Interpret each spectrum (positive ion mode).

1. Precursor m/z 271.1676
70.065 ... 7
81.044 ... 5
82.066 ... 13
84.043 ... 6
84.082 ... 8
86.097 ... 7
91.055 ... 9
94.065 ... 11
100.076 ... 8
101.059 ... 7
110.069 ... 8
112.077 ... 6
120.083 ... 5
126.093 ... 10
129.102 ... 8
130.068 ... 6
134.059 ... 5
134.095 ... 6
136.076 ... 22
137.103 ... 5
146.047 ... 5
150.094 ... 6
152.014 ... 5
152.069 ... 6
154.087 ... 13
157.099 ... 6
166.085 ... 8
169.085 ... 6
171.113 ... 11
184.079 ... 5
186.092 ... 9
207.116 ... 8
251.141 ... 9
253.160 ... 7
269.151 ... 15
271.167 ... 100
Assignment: Best ion formula, uncertain: C13H23N2O4+. A better scan would help confirm this. Retention 90 s.
Peak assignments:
70.065 = C4H8N+
81.044 = C4H5N2+
82.066 = C5H8N+
84.082 = C5H10N+
86.097 = C5H12N+
91.055 = C7H7+
94.065 = C6H8N+
100.076 = C5H10NO+
101.059 = C5H9O2+
112.077 = C6H10NO+
120.083 = C8H10N+
126.093 = C7H12NO+
129.102 = C6H13N2O+
130.068 = C9H8N+
136.076 = C8H10NO+
146.047 = C5H8NO4+
150.094 = C9H12NO+
154.087 = C8H12NO2+
157.099 = C7H13N2O2+
171.113 = C8H15N2O2+
186.092 = C12H12NO+
207.116 = C11H15N2O2+
271.167 = precursor

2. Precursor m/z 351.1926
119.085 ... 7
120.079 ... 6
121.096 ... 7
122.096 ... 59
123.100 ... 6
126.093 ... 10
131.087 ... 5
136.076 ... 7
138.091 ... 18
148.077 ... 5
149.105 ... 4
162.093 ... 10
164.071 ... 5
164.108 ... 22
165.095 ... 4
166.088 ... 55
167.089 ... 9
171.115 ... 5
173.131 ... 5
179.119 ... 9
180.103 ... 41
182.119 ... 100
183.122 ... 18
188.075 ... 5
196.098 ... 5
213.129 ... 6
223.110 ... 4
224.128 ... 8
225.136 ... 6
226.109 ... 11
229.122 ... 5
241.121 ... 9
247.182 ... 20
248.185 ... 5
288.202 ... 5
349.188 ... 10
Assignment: Best ion formula, uncertain: C18H27N2O5+. Retention 215 s.
Peak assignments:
119.085 = C9H11+
122.096 = C8H12N+
126.093 = C7H12NO+
131.087 = C10H11+
136.076 = C8H10NO+
138.091 = C8H12NO+
148.077 = C9H10NO+
162.093 = C10H12NO+
164.071 = C9H10NO2+
164.108 = C10H14NO+
166.088 = C9H12NO2+
171.115 = C8H15N2O2+
173.131 = C8H17N2O2+
179.119 = C10H15N2O+
180.103 = C10H14NO2+
182.119 = C10H16NO2+
196.098 = C10H14NO3+
213.129 = C15H17O+
223.110 = C11H15N2O3+
224.128 = C12H18NO3+
226.109 = C11H16NO4+
247.182 = C15H23N2O+

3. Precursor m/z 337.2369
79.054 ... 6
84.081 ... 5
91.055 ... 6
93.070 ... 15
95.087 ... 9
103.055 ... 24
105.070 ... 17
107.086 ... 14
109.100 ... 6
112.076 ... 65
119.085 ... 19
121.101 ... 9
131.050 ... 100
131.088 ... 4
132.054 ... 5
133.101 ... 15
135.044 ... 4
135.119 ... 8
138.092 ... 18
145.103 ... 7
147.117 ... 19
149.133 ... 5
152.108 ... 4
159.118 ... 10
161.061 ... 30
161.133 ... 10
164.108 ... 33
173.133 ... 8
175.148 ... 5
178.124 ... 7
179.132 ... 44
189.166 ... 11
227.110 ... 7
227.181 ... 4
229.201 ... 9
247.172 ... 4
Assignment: Ion formula C18H34NaO4+; adduct and structure open. Another ion of the same compound would help confirm this. Retention 331 s.

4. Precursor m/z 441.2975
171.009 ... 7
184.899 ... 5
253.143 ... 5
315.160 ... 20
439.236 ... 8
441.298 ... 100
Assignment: Best ion formula, uncertain: C26H42NaO4+. Class: Benzene and substituted derivatives. Retention 472 s.
Peak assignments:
315.160 = C17H24NaO4+
441.298 = precursor
Structure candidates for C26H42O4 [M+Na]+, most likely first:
Diisononyl phthalate, CC(C)CCCCCCOC(=O)c1ccccc1C(=O)OCCCCCCC(C)C 38%
something else 62%

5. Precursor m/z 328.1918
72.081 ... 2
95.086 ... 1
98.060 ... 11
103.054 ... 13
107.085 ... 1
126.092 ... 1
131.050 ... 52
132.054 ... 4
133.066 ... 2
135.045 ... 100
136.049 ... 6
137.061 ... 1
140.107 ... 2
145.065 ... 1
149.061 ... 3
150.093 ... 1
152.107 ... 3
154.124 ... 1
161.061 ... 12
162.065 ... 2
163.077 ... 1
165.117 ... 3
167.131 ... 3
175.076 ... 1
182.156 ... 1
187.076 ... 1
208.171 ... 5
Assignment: Ion formula C20H26NO3+; adduct and structure open. Class: Benzodioxoles. A better scan would help confirm this. Retention 324 s.
Peak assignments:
98.060 = C5H8NO+
103.054 = C8H7+
131.050 = C9H7O+
135.045 = C8H7O2+
161.061 = C10H9O2+
208.171 = C13H22NO+

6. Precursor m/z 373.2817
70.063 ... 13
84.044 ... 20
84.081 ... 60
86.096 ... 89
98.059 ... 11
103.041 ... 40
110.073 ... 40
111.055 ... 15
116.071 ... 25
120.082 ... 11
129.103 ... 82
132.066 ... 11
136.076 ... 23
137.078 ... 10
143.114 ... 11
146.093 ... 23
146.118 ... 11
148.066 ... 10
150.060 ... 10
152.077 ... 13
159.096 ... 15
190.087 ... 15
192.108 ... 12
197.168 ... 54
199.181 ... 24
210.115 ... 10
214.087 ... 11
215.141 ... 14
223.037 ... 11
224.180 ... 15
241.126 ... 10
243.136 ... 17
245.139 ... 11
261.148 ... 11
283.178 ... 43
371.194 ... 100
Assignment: C18H37N4O4+; most likely C18H36N4O4 as [M+H]+. No structure assigned. A better scan would help confirm this. Retention 127 s.
Peak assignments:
84.044 = C4H6NO+
84.081 = C5H10N+
86.096 = C5H12N+
103.041 = C4H7O3+
110.073 = C5H8N3+
111.055 = C5H7N2O+
116.071 = C5H10NO2+
120.082 = C8H10N+
129.103 = C6H13N2O+
132.066 = C5H10NO3+
136.076 = C8H10NO+
146.093 = C5H12N3O2+
146.118 = C7H16NO2+
190.087 = C11H12NO2+
197.168 = C11H21N2O+
199.181 = C11H23N2O+
215.141 = C10H19N2O3+
243.136 = C11H19N2O4+

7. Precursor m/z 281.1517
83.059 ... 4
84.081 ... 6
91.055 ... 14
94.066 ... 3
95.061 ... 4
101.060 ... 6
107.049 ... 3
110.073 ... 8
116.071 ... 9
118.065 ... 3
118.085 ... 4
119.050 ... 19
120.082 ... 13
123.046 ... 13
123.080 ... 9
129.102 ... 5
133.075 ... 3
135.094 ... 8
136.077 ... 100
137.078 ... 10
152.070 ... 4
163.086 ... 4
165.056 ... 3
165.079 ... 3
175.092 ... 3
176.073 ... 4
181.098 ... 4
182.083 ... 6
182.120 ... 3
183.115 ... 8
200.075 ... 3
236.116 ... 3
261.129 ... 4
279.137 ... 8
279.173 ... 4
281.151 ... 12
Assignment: [M+H]+ of C14H20N2O4; a weak lead is Tyrosyl-Valine, CC(C)C(NC(=O)C(N)Cc1ccc(O)cc1)C(=O)O or something close to it. Class: Carboxylic acids and derivatives. Retention 36 s.
Peak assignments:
84.081 = C5H10N+
91.055 = C7H7+
101.060 = C5H9O2+
116.071 = C5H10NO2+
119.050 = C8H7O+
120.082 = C8H10N+
123.046 = C7H7O2+
123.080 = C8H11O+
129.102 = C6H13N2O+
135.094 = C8H11N2+
136.077 = C8H10NO+
176.073 = C10H10NO2+
181.098 = C9H13N2O2+
182.083 = C9H12NO3+
183.115 = C9H15N2O2+
281.151 = precursor
Structure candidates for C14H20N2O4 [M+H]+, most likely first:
Tyrosyl-Valine, CC(C)C(NC(=O)C(N)Cc1ccc(O)cc1)C(=O)O 51%
Val-Tyr, CC(C)C(N)C(=O)NC(Cc1ccc(O)cc1)C(=O)O 4%
something else 45%

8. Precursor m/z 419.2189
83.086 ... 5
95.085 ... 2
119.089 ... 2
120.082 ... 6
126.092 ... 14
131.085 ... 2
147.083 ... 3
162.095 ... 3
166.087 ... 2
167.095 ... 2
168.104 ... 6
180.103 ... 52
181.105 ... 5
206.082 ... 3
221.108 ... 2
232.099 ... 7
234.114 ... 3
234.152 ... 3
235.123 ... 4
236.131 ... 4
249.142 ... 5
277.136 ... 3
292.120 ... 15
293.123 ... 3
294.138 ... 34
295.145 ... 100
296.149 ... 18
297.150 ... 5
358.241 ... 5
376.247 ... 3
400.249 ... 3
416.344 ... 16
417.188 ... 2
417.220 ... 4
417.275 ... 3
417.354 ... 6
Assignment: Candidate ion formulas, none certain: C22H31N2O6+, score 0.22. Retention 225 s.

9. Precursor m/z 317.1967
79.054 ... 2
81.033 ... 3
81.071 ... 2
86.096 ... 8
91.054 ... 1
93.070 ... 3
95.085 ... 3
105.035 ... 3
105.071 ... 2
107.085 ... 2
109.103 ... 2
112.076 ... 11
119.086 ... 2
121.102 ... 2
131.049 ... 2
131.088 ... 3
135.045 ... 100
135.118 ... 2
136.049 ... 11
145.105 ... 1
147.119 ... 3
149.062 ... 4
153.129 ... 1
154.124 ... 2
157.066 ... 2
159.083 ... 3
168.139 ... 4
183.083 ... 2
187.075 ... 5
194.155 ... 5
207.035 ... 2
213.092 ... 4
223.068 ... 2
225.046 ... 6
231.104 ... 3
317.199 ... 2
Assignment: [M+H]+ of C19H25NO3; best candidate, uncertain: piperettine, O=C(CCCCC=Cc1ccc2c(c1)OCO2)N1CCCCC1. What was isolated is the M+1 isotope of that ion. Retention 313 s.

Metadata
Organism or sample type: Homo sapiens
Instrument: maXis
Method: positive polarity, maXis Q-TOF
Material: homogenized human fecal material
Study: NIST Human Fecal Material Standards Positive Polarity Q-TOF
